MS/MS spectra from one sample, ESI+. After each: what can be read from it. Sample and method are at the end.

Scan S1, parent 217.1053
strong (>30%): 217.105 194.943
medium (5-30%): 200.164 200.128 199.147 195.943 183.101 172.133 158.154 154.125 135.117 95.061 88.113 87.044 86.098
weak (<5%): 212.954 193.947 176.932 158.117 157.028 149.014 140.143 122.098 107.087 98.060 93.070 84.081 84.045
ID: Likely inorganic or metal-containing ion. This scan alone may not settle the call. Estimated probability 0.78. Eluted at 1.4 min.

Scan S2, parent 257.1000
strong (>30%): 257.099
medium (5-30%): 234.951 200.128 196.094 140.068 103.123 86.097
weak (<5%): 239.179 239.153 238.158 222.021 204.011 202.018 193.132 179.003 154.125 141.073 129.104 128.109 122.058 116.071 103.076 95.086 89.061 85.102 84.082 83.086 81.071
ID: By mass alone: 116.071 C5H10NO2+, 103.123 C5H15N2+, 103.076 C5H11O2+, 95.086 C7H11+, 86.097 C5H12N+, 83.086 C6H11+. Commonly read as 86.097 (leucine or isoleucine immonium), though other structures fit. No formula scored well. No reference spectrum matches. Eluted at 1.4 min.

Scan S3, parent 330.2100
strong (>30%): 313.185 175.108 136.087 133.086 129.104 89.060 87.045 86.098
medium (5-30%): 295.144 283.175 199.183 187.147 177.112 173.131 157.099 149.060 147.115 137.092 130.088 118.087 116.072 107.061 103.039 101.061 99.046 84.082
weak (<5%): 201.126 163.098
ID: Losses from the precursor: NH3 to 313.185. By mass alone: 118.087 C5H12NO2+, 107.061 C6H7N2+, 103.039 C4H7O3+, 89.060 C4H9O2+, 87.045 C4H7O2+. Commonly read as 89.060 (polyethylene glycol unit), though other structures fit. No formula scored well. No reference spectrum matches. Eluted at 1.4 min.

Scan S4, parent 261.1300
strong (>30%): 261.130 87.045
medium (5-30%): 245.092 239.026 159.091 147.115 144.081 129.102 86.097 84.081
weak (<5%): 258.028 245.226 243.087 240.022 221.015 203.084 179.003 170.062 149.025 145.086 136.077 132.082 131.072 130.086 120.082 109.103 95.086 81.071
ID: By mass alone: 95.086 C7H11+. No formula scored well. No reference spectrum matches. Eluted at 1.4 min.

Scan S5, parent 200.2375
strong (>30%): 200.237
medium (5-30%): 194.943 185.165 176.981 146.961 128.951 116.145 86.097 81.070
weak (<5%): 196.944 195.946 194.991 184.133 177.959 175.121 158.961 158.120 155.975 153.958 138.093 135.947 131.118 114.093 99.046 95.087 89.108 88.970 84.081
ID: Likely inorganic or metal-containing ion. This scan alone may not settle the call. Estimated probability 0.78. Eluted at 1.4 min.

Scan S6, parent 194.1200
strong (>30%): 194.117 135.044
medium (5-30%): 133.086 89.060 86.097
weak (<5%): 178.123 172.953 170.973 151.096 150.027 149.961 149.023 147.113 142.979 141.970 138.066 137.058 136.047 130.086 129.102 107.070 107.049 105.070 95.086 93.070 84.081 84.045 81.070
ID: Ion C11H16NO2+, likely [M+H]+ of C11H15NO2; structure open. Estimated probability 0.87. Eluted at 1.5 min.
Fragment ions: 84.045 = C4H6NO+; 84.081 = C5H10N+; 86.097 = C5H12N+; 105.070 = C8H9+; 107.049 = C7H7O+; 135.044 = C8H7O2+; 194.117 = precursor

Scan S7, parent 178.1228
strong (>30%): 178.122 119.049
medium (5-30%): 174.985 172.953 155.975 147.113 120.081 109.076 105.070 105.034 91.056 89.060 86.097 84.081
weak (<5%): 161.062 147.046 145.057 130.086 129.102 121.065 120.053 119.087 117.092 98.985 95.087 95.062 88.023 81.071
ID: Ion C11H16NO+, likely [M+H]+ of C11H15NO; structure open. Estimated probability 0.81. Eluted at 1.5 min.
Fragment ions: 84.081 = C5H10N+; 86.097 = C5H12N+; 105.034 = C7H5O+; 105.070 = C8H9+; 119.049 = C8H7O+; 120.081 = C8H10N+; 121.065 = C8H9O+; 178.122 = precursor

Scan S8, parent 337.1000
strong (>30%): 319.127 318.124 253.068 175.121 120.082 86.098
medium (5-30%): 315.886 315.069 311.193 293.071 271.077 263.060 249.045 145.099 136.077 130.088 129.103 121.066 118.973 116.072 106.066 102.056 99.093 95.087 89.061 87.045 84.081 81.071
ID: By mass alone: 106.066 C7H8N+, 84.081 C5H10N+. Commonly read as 84.081 (lysine or pipecolate immonium), though other structures fit. No formula scored well. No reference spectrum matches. Eluted at 1.5 min.

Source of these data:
Species: Homo sapiens
MS platform: Q Exactive
Preparation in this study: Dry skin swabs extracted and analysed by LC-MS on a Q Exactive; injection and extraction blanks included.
Run details: material: skin swab, left hip (dry swab); time: 12 days since placement; clinical group: post rupture
Data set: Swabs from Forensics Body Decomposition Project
Tags: Corpse, Swab, Decomposition
